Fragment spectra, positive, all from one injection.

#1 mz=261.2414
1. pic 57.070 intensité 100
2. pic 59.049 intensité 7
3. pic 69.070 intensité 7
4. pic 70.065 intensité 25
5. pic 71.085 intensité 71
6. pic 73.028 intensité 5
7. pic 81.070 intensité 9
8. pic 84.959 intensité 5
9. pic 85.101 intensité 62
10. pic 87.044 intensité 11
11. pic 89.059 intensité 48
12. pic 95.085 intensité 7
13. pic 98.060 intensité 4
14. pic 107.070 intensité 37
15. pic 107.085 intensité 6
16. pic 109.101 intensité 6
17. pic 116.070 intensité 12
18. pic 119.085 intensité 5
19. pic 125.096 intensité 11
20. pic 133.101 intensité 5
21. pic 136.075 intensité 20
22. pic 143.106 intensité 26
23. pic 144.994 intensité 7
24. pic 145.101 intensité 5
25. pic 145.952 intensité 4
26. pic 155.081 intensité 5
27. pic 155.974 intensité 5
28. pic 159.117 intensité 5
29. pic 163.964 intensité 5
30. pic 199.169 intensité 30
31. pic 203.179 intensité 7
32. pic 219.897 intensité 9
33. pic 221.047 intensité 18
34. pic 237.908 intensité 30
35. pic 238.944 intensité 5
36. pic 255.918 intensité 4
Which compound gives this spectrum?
Fragments with one fitting formula: 107.070 C4H11O3+, 89.059 C4H9O2+, 85.101 C6H13+, 71.085 C5H11+, 59.049 C3H7O+, 57.070 C4H9+. Possible markers: 89.059 (polyethylene glycol unit). Observed at 31.6 min.

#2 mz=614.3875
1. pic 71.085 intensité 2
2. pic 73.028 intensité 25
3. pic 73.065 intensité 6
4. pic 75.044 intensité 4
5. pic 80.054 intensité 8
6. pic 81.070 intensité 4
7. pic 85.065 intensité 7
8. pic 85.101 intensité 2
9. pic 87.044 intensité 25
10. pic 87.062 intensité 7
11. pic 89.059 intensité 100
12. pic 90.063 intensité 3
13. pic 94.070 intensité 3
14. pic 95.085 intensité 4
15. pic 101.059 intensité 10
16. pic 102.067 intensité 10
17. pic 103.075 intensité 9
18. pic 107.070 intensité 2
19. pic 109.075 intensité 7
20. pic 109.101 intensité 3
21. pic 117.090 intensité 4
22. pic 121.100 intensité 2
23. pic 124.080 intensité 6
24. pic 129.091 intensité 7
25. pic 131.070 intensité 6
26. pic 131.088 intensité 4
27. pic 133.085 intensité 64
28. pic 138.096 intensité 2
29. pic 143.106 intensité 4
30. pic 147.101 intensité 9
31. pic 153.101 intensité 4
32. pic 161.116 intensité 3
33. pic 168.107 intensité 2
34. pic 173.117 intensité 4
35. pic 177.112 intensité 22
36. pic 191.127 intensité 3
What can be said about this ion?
Ranked ion formulas (unconfirmed): C32H56NO10+ 0.73. If right, neutral C32H52O10, [M+NH4]+. Assuming C32H56NO10+: assigned ions: 177.112 C8H17O4+, 173.117 C9H17O3+, 147.101 C7H15O3+, 143.106 C8H15O2+, 133.085 C6H13O3+, 131.070 C6H11O3+, 129.091 C7H13O2+, 117.090 C6H13O2+, 103.075 C5H11O2+, 101.059 C5H9O2+, 89.059 C4H9O2+, 87.044 C4H7O2+, 85.065 C5H9O+, 81.070 C6H9+, 73.065 C4H9O+, 73.028 C3H5O2+. Observed at 31.3 min.

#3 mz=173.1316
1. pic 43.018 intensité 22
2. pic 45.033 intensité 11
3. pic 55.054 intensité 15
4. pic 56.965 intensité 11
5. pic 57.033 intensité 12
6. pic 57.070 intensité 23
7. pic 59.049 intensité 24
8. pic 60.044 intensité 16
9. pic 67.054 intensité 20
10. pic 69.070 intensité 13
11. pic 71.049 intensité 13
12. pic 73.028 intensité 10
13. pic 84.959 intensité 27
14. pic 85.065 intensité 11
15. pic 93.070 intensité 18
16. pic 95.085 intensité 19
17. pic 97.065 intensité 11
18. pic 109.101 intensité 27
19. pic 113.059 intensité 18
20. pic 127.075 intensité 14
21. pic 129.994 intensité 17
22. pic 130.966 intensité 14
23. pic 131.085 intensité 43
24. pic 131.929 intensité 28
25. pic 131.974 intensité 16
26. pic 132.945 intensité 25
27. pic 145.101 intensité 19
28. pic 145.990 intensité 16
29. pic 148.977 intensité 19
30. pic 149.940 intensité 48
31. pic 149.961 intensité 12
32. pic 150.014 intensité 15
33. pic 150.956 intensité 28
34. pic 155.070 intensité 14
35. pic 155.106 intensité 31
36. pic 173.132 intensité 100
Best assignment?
Ion formula probably C13H17+. Another ion of the same compound would help confirm this. Observed at 31.6 min.

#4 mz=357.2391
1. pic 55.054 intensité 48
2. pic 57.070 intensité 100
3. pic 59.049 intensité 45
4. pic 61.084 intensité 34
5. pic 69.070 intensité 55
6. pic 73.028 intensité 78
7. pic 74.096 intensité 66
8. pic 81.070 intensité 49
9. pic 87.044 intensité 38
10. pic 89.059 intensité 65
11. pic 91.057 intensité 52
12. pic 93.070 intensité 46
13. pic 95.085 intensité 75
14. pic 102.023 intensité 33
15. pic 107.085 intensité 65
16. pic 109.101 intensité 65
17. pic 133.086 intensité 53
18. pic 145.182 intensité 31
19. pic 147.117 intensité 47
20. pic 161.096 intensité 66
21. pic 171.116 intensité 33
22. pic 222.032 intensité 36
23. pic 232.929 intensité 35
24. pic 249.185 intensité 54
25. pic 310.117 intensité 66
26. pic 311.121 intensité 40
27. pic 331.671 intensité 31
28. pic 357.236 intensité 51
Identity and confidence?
[M+K]+ of C18H38O4; probably Triethylene Glycol Monododecyl Ether, CCCCCCCCCCCCOCCOCCOCCO or a near isomer. Another ion of the same compound would help confirm this. Confidence 0.79. Observed at 31.3 min.
Fragment ions: m/z 55.054 C4H7+; m/z 57.070 C4H9+; m/z 59.049 C3H7O+; m/z 69.070 C5H9+; m/z 73.028 C3H5O2+; m/z 81.070 C6H9+; m/z 87.044 C4H7O2+; m/z 93.070 C7H9+; m/z 95.085 C7H11+; m/z 107.085 C8H11+; m/z 109.101 C8H13+; m/z 147.117 C11H15+; m/z 357.236 C18H38KO4+ precursor

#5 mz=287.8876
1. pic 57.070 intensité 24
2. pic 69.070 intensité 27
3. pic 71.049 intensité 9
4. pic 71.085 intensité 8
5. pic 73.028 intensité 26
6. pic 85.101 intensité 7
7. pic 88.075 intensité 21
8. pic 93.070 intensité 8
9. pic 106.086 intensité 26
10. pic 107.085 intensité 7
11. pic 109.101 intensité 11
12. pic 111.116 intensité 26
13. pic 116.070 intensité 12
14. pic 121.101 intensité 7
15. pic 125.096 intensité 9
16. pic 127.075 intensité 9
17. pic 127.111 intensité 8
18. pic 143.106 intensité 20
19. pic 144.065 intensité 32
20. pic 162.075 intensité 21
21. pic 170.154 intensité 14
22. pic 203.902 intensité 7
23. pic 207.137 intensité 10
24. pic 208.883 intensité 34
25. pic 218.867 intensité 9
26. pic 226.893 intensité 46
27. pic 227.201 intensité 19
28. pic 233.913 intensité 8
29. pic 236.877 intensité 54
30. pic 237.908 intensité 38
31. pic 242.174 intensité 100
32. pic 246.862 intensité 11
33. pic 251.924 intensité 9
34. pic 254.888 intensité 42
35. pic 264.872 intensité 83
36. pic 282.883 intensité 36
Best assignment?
Fragments with one fitting formula: 85.101 C6H13+, 73.028 C3H5O2+, 71.085 C5H11+, 71.049 C4H7O+, 69.070 C5H9+, 57.070 C4H9+. Observed at 31.4 min.

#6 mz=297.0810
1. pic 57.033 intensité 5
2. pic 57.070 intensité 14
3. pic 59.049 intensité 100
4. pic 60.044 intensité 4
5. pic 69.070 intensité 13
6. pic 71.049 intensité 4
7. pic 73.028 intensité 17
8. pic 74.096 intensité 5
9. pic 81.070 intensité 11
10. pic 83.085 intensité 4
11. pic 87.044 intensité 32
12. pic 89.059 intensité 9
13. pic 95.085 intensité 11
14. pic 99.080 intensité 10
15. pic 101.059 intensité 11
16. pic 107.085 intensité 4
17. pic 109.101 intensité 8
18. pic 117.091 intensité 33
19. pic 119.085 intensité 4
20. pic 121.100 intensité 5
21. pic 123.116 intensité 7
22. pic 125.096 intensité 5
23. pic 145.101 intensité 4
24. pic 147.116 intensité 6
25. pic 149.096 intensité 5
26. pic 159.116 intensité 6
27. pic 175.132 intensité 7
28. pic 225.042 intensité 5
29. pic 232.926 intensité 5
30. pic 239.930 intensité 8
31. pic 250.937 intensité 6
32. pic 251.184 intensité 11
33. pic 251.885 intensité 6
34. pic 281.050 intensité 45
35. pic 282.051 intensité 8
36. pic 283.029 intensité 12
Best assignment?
Fragments with one fitting formula: 101.059 C5H9O2+, 95.085 C7H11+, 89.059 C4H9O2+, 87.044 C4H7O2+, 81.070 C6H9+, 73.028 C3H5O2+, 69.070 C5H9+, 59.049 C3H7O+, 57.070 C4H9+. Observed at 31.3 min.

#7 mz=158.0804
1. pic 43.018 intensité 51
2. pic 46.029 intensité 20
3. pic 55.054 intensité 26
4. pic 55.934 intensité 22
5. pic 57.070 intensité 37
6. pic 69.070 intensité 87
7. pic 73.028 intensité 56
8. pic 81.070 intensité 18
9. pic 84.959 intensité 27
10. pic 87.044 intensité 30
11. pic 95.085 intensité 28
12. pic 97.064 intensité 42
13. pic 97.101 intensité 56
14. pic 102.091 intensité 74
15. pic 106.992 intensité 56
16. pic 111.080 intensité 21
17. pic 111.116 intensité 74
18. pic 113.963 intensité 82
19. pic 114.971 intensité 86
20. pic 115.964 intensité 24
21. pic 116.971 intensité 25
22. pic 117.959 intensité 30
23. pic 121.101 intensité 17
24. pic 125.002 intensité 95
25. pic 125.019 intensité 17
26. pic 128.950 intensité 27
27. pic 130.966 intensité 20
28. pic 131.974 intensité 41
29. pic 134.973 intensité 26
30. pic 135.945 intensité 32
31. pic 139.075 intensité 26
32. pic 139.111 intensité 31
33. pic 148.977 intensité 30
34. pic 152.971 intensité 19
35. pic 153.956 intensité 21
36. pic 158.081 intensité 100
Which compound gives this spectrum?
Ion formula probably C7H12NO3+. This spectrum alone may not be enough to confirm it. Observed at 31.6 min.

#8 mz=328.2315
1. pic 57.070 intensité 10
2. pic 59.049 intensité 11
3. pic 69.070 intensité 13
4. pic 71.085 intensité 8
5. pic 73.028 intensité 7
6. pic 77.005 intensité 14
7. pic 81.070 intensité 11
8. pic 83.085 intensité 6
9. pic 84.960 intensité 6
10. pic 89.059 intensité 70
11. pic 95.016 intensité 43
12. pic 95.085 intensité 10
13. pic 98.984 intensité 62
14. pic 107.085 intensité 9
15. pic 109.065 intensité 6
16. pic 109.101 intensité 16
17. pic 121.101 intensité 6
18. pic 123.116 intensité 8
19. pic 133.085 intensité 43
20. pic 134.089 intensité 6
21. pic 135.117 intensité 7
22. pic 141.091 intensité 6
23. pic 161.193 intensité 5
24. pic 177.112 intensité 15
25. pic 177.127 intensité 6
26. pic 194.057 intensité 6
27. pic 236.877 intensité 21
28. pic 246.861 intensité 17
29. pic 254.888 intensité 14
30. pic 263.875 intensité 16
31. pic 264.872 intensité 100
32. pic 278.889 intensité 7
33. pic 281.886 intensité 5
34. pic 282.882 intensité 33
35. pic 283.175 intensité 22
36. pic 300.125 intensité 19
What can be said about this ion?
Ion formula probably C14H34NO7+. Much of the strong signal is not assigned to this ion. Observed at 31.3 min.

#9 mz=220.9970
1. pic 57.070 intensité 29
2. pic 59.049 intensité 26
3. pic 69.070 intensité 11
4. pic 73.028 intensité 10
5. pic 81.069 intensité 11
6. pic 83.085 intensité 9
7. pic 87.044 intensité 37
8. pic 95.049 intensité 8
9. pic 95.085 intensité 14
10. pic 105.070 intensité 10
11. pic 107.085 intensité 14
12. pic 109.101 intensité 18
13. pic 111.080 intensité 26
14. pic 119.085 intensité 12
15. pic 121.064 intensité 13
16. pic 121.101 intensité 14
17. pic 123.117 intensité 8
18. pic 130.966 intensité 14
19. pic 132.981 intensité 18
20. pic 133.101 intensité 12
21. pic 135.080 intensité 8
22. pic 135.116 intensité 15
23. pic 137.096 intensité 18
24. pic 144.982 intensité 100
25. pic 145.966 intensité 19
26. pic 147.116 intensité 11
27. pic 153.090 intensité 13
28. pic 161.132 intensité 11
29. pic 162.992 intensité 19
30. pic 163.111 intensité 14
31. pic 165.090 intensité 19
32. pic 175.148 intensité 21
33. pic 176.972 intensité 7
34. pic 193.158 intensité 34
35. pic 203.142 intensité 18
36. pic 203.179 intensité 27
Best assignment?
Losses from the precursor: C2H5NO2 to 145.966. Fragments with one fitting formula: 73.028 C3H5O2+. Observed at 31.4 min.

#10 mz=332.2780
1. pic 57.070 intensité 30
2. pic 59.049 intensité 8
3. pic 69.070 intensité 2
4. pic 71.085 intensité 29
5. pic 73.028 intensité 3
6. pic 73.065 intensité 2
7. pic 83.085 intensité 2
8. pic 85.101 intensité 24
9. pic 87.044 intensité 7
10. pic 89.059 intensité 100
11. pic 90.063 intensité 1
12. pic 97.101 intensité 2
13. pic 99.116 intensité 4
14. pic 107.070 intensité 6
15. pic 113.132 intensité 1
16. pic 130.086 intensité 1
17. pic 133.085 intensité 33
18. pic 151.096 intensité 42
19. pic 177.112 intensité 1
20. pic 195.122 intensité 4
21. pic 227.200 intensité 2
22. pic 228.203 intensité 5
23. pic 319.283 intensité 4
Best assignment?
Ranked ion formulas (unconfirmed): C18H38NO4+ 0.78. If right, neutral C18H34O4, [M+NH4]+. Assuming C18H38NO4+: peaks explained: 151.096 C6H15O4+, 107.070 C4H11O3+, 87.044 C4H7O2+, 85.101 C6H13+, 71.085 C5H11+, 59.049 C3H7O+, 57.070 C4H9+. Observed at 31.5 min.

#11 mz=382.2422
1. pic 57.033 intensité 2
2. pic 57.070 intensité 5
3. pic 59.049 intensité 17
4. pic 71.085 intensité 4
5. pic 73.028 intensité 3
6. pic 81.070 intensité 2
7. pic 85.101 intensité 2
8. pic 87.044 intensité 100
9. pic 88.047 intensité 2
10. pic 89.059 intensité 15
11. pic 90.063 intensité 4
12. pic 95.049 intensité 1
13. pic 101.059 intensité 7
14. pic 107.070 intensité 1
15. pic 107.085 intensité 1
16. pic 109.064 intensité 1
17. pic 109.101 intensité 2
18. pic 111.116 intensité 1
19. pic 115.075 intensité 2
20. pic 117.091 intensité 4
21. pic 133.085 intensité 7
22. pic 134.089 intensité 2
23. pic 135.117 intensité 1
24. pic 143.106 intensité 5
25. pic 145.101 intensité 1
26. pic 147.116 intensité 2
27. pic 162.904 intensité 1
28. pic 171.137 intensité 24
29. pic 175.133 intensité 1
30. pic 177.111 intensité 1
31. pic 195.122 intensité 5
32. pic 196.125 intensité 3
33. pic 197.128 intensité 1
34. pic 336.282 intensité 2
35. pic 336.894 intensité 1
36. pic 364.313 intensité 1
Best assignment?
Ranked ion formulas (unconfirmed): C17H36NO8+ 0.72. If right, neutral C17H32O8, [M+NH4]+. Assuming C17H36NO8+: fragment formulas: 195.122 C8H19O5+, 171.137 C10H19O2+, 143.106 C8H15O2+, 133.085 C6H13O3+, 101.059 C5H9O2+, 89.059 C4H9O2+, 87.044 C4H7O2+, 59.049 C3H7O+, 57.070 C4H9+. Observed at 31.6 min.

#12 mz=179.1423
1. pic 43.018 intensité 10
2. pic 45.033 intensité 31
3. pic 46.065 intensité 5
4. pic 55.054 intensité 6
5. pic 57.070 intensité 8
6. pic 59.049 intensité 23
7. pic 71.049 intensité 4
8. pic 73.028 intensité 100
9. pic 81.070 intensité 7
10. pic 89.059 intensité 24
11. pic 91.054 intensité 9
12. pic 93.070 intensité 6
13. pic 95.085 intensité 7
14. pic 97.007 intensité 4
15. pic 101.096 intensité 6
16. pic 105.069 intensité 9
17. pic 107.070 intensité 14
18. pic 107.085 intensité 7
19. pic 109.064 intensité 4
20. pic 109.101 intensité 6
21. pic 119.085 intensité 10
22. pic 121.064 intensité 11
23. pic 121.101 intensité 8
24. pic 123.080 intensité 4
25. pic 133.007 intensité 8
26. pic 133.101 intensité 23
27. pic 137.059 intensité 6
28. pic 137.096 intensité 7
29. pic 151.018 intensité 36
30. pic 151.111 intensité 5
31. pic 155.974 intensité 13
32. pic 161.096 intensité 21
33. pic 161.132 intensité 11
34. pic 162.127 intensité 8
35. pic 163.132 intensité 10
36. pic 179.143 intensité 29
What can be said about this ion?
C12H19O+; most likely C12H18O as [M+H]+. No structure assigned. Observed at 31.6 min.

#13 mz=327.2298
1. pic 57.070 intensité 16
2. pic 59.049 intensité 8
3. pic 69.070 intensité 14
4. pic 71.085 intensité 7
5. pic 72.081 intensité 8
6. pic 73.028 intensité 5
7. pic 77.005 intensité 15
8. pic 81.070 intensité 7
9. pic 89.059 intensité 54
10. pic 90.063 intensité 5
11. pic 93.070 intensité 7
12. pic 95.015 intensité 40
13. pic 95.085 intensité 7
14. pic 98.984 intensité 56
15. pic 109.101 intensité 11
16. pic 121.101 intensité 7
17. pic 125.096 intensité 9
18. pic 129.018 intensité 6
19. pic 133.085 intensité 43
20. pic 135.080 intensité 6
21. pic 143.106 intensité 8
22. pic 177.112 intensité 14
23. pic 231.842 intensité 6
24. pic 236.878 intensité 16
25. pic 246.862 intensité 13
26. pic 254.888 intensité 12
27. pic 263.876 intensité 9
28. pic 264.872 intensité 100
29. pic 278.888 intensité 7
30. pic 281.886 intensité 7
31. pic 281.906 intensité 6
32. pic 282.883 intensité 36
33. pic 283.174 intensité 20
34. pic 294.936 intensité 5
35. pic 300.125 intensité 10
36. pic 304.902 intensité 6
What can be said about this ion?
Fragments with one fitting formula: 143.106 C8H15O2+, 135.080 C9H11O+, 125.096 C8H13O+, 121.101 C9H13+, 109.101 C8H13+, 95.085 C7H11+, 93.070 C7H9+, 89.059 C4H9O2+, 81.070 C6H9+, 73.028 C3H5O2+, 72.081 C4H10N+, 71.085 C5H11+, 69.070 C5H9+, 59.049 C3H7O+, 57.070 C4H9+. Possible markers: 89.059 (polyethylene glycol unit). Observed at 31.4 min.

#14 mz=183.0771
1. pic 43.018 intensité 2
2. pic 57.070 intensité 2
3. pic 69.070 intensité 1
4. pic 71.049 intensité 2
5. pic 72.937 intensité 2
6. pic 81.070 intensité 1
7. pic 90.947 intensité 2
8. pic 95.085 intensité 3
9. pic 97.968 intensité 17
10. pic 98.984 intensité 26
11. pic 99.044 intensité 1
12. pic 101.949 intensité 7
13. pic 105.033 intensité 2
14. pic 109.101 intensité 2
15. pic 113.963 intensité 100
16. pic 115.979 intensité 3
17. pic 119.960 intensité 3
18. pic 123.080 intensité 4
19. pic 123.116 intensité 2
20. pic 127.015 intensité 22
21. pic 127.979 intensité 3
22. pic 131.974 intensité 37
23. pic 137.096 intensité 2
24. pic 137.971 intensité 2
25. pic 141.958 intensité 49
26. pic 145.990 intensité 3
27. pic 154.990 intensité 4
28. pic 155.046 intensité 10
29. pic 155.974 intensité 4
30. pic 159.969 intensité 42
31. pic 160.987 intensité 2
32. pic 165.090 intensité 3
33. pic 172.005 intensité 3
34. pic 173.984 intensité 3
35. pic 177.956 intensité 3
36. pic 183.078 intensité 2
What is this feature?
Ion formula probably C6H16O4P+. Much of the strong signal is not assigned to this ion. Observed at 31.4 min.

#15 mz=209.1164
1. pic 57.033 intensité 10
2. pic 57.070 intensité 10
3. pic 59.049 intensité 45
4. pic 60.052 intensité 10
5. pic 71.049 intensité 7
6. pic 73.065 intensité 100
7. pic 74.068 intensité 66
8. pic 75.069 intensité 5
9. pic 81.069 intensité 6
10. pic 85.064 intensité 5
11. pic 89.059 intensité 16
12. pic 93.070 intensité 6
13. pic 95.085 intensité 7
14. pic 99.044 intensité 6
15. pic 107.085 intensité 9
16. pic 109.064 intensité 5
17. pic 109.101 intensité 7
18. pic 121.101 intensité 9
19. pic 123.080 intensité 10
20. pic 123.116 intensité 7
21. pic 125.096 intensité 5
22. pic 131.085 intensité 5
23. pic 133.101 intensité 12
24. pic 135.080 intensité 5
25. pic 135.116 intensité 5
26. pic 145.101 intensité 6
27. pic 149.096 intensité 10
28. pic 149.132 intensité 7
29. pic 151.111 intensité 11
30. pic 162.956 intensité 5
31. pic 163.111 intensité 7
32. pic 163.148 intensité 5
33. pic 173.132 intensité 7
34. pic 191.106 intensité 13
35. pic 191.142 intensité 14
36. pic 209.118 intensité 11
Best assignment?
C12H17O3+; most likely C12H16O3 as [M+H]+. No structure assigned. Confidence 0.86. Observed at 31.3 min.
Fragment ions: m/z 57.033 C3H5O+; m/z 57.070 C4H9+; m/z 59.049 C3H7O+; m/z 71.049 C4H7O+; m/z 73.065 C4H9O+; m/z 81.069 C6H9+; m/z 85.064 C5H9O+; m/z 93.070 C7H9+; m/z 95.085 C7H11+; m/z 99.044 C5H7O2+; m/z 107.085 C8H11+; m/z 109.064 C7H9O+; m/z 109.101 C8H13+; m/z 121.101 C9H13+; m/z 123.080 C8H11O+; m/z 123.116 C9H15+; m/z 125.096 C8H13O+; m/z 131.085 C10H11+; m/z 133.101 C10H13+; m/z 135.080 C9H11O+; m/z 135.116 C10H15+; m/z 145.101 C11H13+; m/z 149.096 C10H13O+; m/z 151.111 C10H15O+; m/z 163.111 C11H15O+; m/z 191.106 C12H15O2+; m/z 209.118 C12H17O3+ precursor

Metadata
Organism: Archangium primigenium
Acquired on: Orbitrap Fusion
Run details: method: Orbitrap Fusion
Project: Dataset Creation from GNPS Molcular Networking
